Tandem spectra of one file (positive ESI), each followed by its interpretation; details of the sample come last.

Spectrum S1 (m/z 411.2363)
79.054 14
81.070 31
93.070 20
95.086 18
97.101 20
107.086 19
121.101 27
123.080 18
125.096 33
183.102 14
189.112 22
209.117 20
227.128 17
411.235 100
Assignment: Tentative composition C20H36NaO7+. Another ion of the same compound would help confirm this. Eluted at 4.8 min.
Annotated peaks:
- m/z 411.235 C20H36NaO7+ (precursor)
- m/z 227.128 C12H19O4+
- m/z 209.117 C12H17O3+
- m/z 189.112 C9H17O4+
- m/z 183.102 C10H15O3+
- m/z 125.096 C8H13O+
- m/z 123.080 C8H11O+
- m/z 107.086 C8H11+
- m/z 97.101 C7H13+
- m/z 95.086 C7H11+
- m/z 93.070 C7H9+
- m/z 81.070 C6H9+
- m/z 79.054 C6H7+

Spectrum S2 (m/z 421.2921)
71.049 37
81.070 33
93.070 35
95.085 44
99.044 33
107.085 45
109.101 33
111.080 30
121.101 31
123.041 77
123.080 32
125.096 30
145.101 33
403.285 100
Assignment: Low-mass fragments fit 145.101 C11H13+, 125.096 C8H13O+, 123.080 C8H11O+, 111.080 C7H11O+, 109.101 C8H13+, 107.085 C8H11+, 99.044 C5H7O2+, 95.085 C7H11+, 93.070 C7H9+, 81.070 C6H9+, 71.049 C4H7O+. Formula: undetermined. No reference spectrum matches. Eluted at 4.8 min.

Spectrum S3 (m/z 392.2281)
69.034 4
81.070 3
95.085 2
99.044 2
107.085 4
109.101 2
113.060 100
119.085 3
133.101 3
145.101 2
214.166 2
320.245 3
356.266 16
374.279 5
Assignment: Low-mass fragments fit 113.060 C6H9O2+. Ranked ion formulas (unconfirmed): C18H34NO8+ (score 0.44, explains 78%). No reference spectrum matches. Eluted at 4.9 min.

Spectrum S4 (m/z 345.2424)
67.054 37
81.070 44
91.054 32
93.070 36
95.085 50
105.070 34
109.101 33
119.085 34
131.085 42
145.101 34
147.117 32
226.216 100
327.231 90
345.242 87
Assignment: The ion is C22H33O3+. Eluted at 5.0 min.
Annotated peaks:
- m/z 345.242 C22H33O3+ (precursor)
- m/z 327.231 C22H31O2+ (H2O lost)
- m/z 147.117 C11H15+
- m/z 145.101 C11H13+
- m/z 131.085 C10H11+
- m/z 119.085 C9H11+
- m/z 109.101 C8H13+
- m/z 105.070 C8H9+
- m/z 95.085 C7H11+
- m/z 93.070 C7H9+
- m/z 91.054 C7H7+
- m/z 81.070 C6H9+
- m/z 67.054 C5H7+

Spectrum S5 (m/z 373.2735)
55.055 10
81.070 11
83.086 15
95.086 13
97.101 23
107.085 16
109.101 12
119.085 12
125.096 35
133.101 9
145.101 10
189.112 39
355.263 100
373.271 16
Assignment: [M+H-2H2O]+ of C24H40O5; probably cholic acid, CC(CCC(=O)O)C1CCC2C3C(O)CC4CC(O)CCC4(C)C3CC(O)C12C or a near isomer. Eluted at 5.0 min.
Annotated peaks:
- m/z 373.271 C24H37O3+ (precursor)
- m/z 355.263 C24H35O2+ (H2O lost)
- m/z 145.101 C11H13+
- m/z 133.101 C10H13+
- m/z 125.096 C8H13O+
- m/z 119.085 C9H11+
- m/z 109.101 C8H13+
- m/z 107.085 C8H11+
- m/z 97.101 C7H13+
- m/z 95.086 C7H11+
- m/z 83.086 C6H11+
- m/z 81.070 C6H9+
- m/z 55.055 C4H7+

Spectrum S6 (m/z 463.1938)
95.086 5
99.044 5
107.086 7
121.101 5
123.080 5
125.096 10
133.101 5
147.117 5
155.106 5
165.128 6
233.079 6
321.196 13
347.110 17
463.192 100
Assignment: Tentative composition C22H32NaO9+. Eluted at 5.1 min.
Annotated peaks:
- m/z 463.192 C22H32NaO9+ (precursor)
- m/z 347.110 C16H20NaO7+
- m/z 233.079 C11H14NaO4+
- m/z 165.128 C11H17O+
- m/z 155.106 C9H15O2+
- m/z 147.117 C11H15+
- m/z 133.101 C10H13+
- m/z 125.096 C8H13O+
- m/z 123.080 C8H11O+
- m/z 107.086 C8H11+
- m/z 99.044 C5H7O2+
- m/z 95.086 C7H11+

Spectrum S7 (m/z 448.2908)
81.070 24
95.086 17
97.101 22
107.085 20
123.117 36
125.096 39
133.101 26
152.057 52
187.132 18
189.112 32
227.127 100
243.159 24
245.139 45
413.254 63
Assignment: Tentative composition C22H42NO8+. Eluted at 5.1 min.
Annotated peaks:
- m/z 413.254 C22H37O7+ (H2O + NH3 lost)
- m/z 245.139 C12H21O5+
- m/z 243.159 C13H23O4+
- m/z 227.127 C12H19O4+
- m/z 189.112 C9H17O4+
- m/z 187.132 C10H19O3+
- m/z 133.101 C10H13+
- m/z 125.096 C8H13O+
- m/z 123.117 C9H15+
- m/z 107.085 C8H11+
- m/z 97.101 C7H13+
- m/z 95.086 C7H11+
- m/z 81.070 C6H9+

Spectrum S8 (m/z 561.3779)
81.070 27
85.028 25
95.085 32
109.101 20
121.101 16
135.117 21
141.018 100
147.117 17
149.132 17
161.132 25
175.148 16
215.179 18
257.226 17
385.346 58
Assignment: Tentative composition C33H53O7+. Eluted at 5.2 min.
Annotated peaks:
- m/z 385.346 C27H45O+
- m/z 257.226 C19H29+
- m/z 215.179 C16H23+
- m/z 175.148 C13H19+
- m/z 161.132 C12H17+
- m/z 149.132 C11H17+
- m/z 147.117 C11H15+
- m/z 141.018 C6H5O4+
- m/z 135.117 C10H15+
- m/z 109.101 C8H13+
- m/z 95.085 C7H11+
- m/z 85.028 C4H5O2+
- m/z 81.070 C6H9+

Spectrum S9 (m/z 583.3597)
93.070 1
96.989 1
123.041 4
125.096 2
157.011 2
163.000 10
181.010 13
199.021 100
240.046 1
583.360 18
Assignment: Tentative composition C33H52NaO7+. Eluted at 5.2 min.
Annotated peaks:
- m/z 583.360 C33H52NaO7+ (precursor)
- m/z 199.021 C6H8NaO6+
- m/z 181.010 C6H6NaO5+
- m/z 163.000 C6H4NaO4+
Chance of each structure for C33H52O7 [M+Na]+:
- Vitamin D3 glucosiduronate, C=C1CCC(OC2OC(C(=O)O)C(O)C(O)C2O)CC1=CC=C1CCCC2(C)C1CCC2C(C)CCCC(C)C 0.16
- CC(C)=CCCC(C)C1CCC2C3CC=C4CC(OC5OC(C(=O)O)C(O)C(O)C5O)CCC4(C)C3CCC12C (in silico) 0.04
- none of these 0.80

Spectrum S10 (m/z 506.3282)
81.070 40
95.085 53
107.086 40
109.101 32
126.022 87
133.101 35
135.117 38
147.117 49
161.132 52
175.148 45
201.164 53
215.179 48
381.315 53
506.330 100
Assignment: [M+H-2H2O]+ of C29H51NO6S; a weak lead is 3alpha,7alpha-dihydroxy-5beta-cholestan-26-oyl taurine, CC(CCCC(C)C1CCC2C3C(O)CC4CC(O)CCC4(C)C3CCC12C)C(=O)NCCS(=O)(=O)O or something close to it. Class: Steroids and steroid derivatives. Eluted at 5.2 min.
Annotated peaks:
- m/z 506.330 C29H48NO4S+ (precursor)
- m/z 381.315 C27H41O+
- m/z 215.179 C16H23+
- m/z 201.164 C15H21+
- m/z 175.148 C13H19+
- m/z 161.132 C12H17+
- m/z 147.117 C11H15+
- m/z 135.117 C10H15+
- m/z 133.101 C10H13+
- m/z 126.022 C2H8NO3S+
- m/z 109.101 C8H13+
- m/z 107.086 C8H11+
- m/z 95.085 C7H11+
- m/z 81.070 C6H9+
Chance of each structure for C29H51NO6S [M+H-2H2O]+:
- 3alpha,7alpha-dihydroxy-5beta-cholestan-26-oyl taurine, CC(CCCC(C)C1CCC2C3C(O)CC4CC(O)CCC4(C)C3CCC12C)C(=O)NCCS(=O)(=O)O 0.39
- none of these 0.61

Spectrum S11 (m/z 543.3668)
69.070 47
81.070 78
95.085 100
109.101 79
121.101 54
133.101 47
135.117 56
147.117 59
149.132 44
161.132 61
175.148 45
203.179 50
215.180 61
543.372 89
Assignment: Low-mass fragments fit 161.132 C12H17+, 149.132 C11H17+, 147.117 C11H15+, 135.117 C10H15+, 133.101 C10H13+, 109.101 C8H13+, 95.085 C7H11+, 81.070 C6H9+, 69.070 C5H9+. Formula: undetermined. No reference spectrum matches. Eluted at 5.3 min.

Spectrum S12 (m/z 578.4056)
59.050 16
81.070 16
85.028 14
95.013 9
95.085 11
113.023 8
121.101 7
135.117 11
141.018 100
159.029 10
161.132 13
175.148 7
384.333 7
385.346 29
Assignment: C33H56NO7+; most likely C33H52O7 as [M+NH4]+. No structure assigned. Eluted at 5.3 min.
Annotated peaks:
- m/z 385.346 C27H45O+
- m/z 175.148 C13H19+
- m/z 161.132 C12H17+
- m/z 159.029 C6H7O5+
- m/z 141.018 C6H5O4+
- m/z 135.117 C10H15+
- m/z 113.023 C5H5O3+
- m/z 95.085 C7H11+
- m/z 95.013 C5H3O2+
- m/z 85.028 C4H5O2+
- m/z 81.070 C6H9+
- m/z 59.050 C3H7O+
Chance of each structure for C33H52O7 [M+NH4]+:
- Vitamin D3 glucosiduronate, C=C1CCC(OC2OC(C(=O)O)C(O)C(O)C2O)CC1=CC=C1CCCC2(C)C1CCC2C(C)CCCC(C)C 0.32
- CC(CCCC(C)C1CCC2C3=CC=C4CCCCC4(C)C3CCC21C)COC1OC(C(=O)O)C(O)C(O)C1O (in silico) 0.03
- none of these 0.65

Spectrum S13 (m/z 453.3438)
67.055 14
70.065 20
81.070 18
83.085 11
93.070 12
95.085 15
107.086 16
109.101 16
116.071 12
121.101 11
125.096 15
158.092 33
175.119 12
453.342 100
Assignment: Tentative composition C24H45N4O4+. Class: Carboxylic acids and derivatives. This scan alone may not settle the call. Eluted at 5.4 min.
Annotated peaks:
- m/z 453.342 C24H45N4O4+ (precursor)
- m/z 175.119 C6H15N4O2+
- m/z 158.092 C6H12N3O2+
- m/z 125.096 C8H13O+
- m/z 116.071 C5H10NO2+
- m/z 109.101 C8H13+
- m/z 107.086 C8H11+
- m/z 95.085 C7H11+
- m/z 93.070 C7H9+
- m/z 83.085 C6H11+
- m/z 81.070 C6H9+
- m/z 70.065 C4H8N+
- m/z 67.055 C5H7+

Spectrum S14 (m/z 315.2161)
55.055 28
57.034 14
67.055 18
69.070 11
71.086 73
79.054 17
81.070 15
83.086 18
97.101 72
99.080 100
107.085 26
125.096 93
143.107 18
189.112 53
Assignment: Tentative composition C17H31O5+. Eluted at 5.4 min.
Annotated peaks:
- m/z 189.112 C9H17O4+
- m/z 143.107 C8H15O2+
- m/z 125.096 C8H13O+
- m/z 107.085 C8H11+
- m/z 99.080 C6H11O+
- m/z 97.101 C7H13+
- m/z 83.086 C6H11+
- m/z 81.070 C6H9+
- m/z 79.054 C6H7+
- m/z 71.086 C5H11+
- m/z 69.070 C5H9+
- m/z 67.055 C5H7+
- m/z 57.034 C3H5O+
- m/z 55.055 C4H7+

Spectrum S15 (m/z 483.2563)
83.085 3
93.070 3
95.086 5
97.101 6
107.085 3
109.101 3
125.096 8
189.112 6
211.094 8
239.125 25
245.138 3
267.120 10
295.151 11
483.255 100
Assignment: Tentative composition C23H40NaO9+. Eluted at 5.5 min.
Annotated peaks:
- m/z 483.255 C23H40NaO9+ (precursor)
- m/z 295.151 C14H24NaO5+
- m/z 267.120 C12H20NaO5+
- m/z 245.138 C12H21O5+
- m/z 239.125 C11H20NaO4+
- m/z 211.094 C9H16NaO4+
- m/z 189.112 C9H17O4+
- m/z 125.096 C8H13O+
- m/z 109.101 C8H13+
- m/z 107.085 C8H11+
- m/z 97.101 C7H13+
- m/z 95.086 C7H11+
- m/z 93.070 C7H9+
- m/z 83.085 C6H11+

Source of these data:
Source given for the study: environmental samples
Acquired on: Q Exactive
Preparation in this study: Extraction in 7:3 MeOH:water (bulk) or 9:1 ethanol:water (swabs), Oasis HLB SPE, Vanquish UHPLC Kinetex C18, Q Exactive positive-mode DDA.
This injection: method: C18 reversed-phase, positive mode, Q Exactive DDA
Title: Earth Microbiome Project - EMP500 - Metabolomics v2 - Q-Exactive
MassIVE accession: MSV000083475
